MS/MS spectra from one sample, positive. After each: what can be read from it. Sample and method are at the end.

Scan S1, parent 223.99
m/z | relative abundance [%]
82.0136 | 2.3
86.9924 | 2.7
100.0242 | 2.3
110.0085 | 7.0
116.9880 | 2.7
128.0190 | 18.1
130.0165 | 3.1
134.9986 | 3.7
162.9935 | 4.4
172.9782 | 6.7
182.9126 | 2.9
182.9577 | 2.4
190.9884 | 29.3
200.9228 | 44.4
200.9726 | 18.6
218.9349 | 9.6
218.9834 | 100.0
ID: Likely inorganic or metal-containing ion. This scan alone may not settle the call. RT 35 s.

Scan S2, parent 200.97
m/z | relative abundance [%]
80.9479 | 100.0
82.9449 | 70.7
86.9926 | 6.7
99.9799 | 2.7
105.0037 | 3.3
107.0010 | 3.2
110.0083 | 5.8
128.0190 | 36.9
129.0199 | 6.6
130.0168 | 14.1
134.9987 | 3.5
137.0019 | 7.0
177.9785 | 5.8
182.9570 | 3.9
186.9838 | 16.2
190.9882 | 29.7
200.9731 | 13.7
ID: Likely inorganic or metal-containing ion. This scan alone may not settle the call. RT 35 s.

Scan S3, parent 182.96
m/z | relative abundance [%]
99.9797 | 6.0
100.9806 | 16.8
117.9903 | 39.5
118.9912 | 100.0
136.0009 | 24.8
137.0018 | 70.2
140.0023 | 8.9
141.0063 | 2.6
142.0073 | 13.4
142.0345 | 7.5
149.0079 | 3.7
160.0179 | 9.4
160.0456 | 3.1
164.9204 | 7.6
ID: Reads as iron adduct ion (FeC3H3N4O2+). This scan alone may not settle the call. RT 36 s.
